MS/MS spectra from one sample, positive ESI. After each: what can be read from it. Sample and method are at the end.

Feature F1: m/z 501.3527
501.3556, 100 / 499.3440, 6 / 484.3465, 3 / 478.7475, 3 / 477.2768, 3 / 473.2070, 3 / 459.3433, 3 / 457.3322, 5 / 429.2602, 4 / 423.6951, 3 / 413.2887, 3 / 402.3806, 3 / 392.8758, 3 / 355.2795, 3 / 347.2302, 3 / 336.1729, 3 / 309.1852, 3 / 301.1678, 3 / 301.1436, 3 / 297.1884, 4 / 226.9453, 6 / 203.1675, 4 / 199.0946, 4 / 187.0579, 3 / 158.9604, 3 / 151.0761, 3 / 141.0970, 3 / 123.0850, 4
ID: Ion formula probably C26H49N2O7+. This ion alone may not settle the call. Elutes at 8.1 min.

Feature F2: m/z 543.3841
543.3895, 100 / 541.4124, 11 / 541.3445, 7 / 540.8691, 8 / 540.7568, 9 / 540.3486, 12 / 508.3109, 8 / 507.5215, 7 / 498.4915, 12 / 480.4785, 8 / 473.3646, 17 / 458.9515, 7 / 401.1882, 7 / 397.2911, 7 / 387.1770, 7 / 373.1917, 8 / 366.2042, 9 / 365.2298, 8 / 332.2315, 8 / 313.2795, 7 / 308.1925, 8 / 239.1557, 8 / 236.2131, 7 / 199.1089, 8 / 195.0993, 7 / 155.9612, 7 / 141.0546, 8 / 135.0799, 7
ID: Ion formula probably C28H56NaO8+. This ion alone may not settle the call. Elutes at 8.6 min.

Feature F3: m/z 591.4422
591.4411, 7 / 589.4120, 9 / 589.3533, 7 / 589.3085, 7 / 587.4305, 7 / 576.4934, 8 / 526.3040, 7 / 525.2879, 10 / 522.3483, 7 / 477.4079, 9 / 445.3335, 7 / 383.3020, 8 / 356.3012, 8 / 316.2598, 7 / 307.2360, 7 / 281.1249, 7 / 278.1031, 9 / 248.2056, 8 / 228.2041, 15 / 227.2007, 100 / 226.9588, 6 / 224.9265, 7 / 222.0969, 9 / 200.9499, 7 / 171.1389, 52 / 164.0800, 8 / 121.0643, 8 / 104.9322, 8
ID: Tentatively CCCCCCCCCCCC(=O)OCCOCCOCCOCCOCCOCCOC(=O)CCCCCCC or a related isomer (C32H62O9, [M+H]+). A better scan would help confirm this. Confidence 0.60. Elutes at 9.9 min.
Ranked candidates for C32H62O9 [M+H]+: CCCCCCCCCCCC(=O)OCCOCCOCCOCCOCCOCCOC(=O)CCCCCCC: 60%; none of these: 40%

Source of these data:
Sample origin: Cyanobacteria
Acquired on: maXis
Preparation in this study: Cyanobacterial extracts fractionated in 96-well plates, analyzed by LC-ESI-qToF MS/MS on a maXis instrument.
Sample metadata: method: LC-ESI-qToF MS/MS, maXis
Dataset: Cyanobacteria
